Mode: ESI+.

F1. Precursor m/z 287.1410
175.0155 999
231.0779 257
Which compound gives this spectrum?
Ion C14H24O4P+, likely [M+H]+ of C14H23O4P; structure open. Likely class: Organic phosphoric acids and derivatives. RT 3.9 min.
Possible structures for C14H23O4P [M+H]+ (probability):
dibutyl phenyl phosphate, CCCCOP(=O)(OCCCC)Oc1ccccc1 48%
not listed 52%
Annotated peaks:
231.0779: C10H16O4P+ (loss of C4H8)
175.0155: C6H8O4P+

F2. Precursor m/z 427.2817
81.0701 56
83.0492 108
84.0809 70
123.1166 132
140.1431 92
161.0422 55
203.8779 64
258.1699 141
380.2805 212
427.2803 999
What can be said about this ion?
Ion formula probably C22H39N2O6+. RT 3.9 min.
Annotated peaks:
427.2803: precursor
258.1699: C13H24NO4+
140.1431: C9H18N+
123.1166: C9H15+
84.0809: C5H10N+
83.0492: C5H7O+
81.0701: C6H9+

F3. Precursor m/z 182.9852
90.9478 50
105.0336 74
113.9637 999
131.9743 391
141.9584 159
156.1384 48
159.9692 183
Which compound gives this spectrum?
Reads as inorganic or metal-containing ion. RT 4.0 min.

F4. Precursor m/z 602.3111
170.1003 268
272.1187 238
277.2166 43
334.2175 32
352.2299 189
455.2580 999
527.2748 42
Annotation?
Ion formula probably C28H48N3O9S+. A better scan would help confirm this. RT 4.0 min.
Annotated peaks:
455.2580: C23H39N2O5S+
352.2299: C20H34NO2S+
277.2166: C18H29O2+
272.1187: C18H14N3+
170.1003: C9H16NS+

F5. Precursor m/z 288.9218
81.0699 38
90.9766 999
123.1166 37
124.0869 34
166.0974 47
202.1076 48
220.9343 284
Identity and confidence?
Reads as inorganic or metal-containing ion. RT 4.1 min.

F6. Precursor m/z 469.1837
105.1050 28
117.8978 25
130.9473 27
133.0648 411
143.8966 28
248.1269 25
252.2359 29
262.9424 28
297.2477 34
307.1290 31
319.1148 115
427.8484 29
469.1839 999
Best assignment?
Ion formula probably C24H30NaO8+. RT 4.2 min.
Annotated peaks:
469.1839: precursor
319.1148: C15H20NaO6+
133.0648: C9H9O+

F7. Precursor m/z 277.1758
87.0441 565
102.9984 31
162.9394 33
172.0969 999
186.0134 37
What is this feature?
Ion C12H25N2O5+, likely [M+H]+ of C12H24N2O5; structure open. RT 4.2 min.
Annotated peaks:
172.0969: C8H14NO3+
87.0441: C4H7O2+

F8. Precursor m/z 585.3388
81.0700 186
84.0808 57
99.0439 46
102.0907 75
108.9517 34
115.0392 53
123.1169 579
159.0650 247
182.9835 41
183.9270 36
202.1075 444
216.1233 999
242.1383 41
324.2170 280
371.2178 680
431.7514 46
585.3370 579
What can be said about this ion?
Ion formula probably C29H49N2O10+. RT 4.3 min.
Annotated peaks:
585.3370: precursor
371.2178: C18H31N2O6+
324.2170: C18H30NO4+
242.1383: C12H20NO4+
216.1233: C10H18NO4+
202.1075: C9H16NO4+
159.0650: C7H11O4+
123.1169: C9H15+
115.0392: C5H7O3+
102.0907: C5H12NO+
99.0439: C5H7O2+
84.0808: C5H10N+
81.0700: C6H9+

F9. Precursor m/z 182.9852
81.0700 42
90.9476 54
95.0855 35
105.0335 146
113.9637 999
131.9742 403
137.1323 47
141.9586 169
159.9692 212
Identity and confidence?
Reads as inorganic or metal-containing ion. RT 4.3 min.

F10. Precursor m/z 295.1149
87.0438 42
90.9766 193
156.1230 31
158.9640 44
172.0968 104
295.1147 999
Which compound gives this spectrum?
By mass alone: 172.0968 C8H14NO3+, 87.0438 C4H7O2+. No formula scored well. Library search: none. RT 4.4 min.

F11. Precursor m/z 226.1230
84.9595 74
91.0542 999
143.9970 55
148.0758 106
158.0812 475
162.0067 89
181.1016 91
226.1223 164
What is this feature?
Ion formula probably C15H16NO+. RT 4.4 min.
Possible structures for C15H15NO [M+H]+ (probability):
N-Benzyl-2-phenylacetamide, O=C(Cc1ccccc1)NCc1ccccc1 8%
N,N-dibenzylformamide, O=CN(Cc1ccccc1)Cc1ccccc1 3%
not listed 89%
Annotated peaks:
226.1223: precursor
181.1016: C14H13+ (loss of CH3NO)
148.0758: C9H10NO+ (loss of C6H6)
91.0542: C7H7+

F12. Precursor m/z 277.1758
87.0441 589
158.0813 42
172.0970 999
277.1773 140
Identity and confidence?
Ion formula probably C12H25N2O5+. RT 4.5 min.
Annotated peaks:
277.1773: precursor
172.0970: C8H14NO3+
158.0813: C7H12NO3+
87.0441: C4H7O2+

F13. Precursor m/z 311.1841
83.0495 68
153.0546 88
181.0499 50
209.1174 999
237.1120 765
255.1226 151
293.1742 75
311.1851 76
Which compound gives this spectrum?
Ion C17H27O5+, likely [M+H]+ of C17H26O5; structure open. RT 4.6 min.
Annotated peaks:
311.1851: precursor
293.1742: C17H25O4+ (loss of H2O)
255.1226: C13H19O5+ (loss of C4H8)
237.1120: C13H17O4+ (loss of C4H10O)
209.1174: C12H17O3+
181.0499: C9H9O4+
153.0546: C8H9O3+
83.0495: C5H7O+

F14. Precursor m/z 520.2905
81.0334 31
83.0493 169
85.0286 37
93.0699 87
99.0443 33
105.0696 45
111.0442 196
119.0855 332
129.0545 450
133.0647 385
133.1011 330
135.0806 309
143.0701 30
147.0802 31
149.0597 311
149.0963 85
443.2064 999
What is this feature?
Ion C28H42NO8+, likely [M+NH4]+ of C28H38O8; structure open. RT 4.6 min.
Annotated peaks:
443.2064: C25H31O7+ (loss of C3H11NO)
149.0963: C10H13O+
149.0597: C9H9O2+
135.0806: C9H11O+
133.1011: C10H13+
133.0647: C9H9O+
129.0545: C6H9O3+
119.0855: C9H11+
111.0442: C6H7O2+
105.0696: C8H9+
93.0699: C7H9+
83.0493: C5H7O+

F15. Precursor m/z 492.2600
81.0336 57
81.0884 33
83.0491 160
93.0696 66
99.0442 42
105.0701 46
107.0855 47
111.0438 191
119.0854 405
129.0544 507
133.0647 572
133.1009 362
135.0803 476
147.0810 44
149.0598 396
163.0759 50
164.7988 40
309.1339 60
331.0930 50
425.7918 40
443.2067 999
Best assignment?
Ion C26H38NO8+, likely [M+NH4]+ of C26H34O8; structure open. RT 4.6 min.
Annotated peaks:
443.2067: C25H31O7+ (loss of CH7NO)
309.1339: C16H21O6+
163.0759: C10H11O2+
149.0598: C9H9O2+
147.0810: C10H11O+
135.0803: C9H11O+
133.1009: C10H13+
133.0647: C9H9O+
129.0544: C6H9O3+
119.0854: C9H11+
111.0438: C6H7O2+
107.0855: C8H11+
105.0701: C8H9+
99.0442: C5H7O2+
93.0696: C7H9+
83.0491: C5H7O+
81.0336: C5H5O+

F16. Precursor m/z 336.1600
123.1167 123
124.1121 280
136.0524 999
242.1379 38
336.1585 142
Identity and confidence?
Formula candidates: C21H22NO3+ (91% of fragment height). Assuming C21H22NO3+: fragments: 124.1121 C8H14N+, 123.1167 C9H15+. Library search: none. RT 4.7 min.

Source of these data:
Species: Zea mays
MS platform: Q-Exactive
Preparation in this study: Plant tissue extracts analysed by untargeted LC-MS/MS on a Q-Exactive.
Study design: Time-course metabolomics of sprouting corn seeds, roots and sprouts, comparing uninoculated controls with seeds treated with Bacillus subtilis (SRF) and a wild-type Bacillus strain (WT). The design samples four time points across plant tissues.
Sample: time: time point T3; treatment: uninoculated control; material: root
Data set: Corn Time Laps II
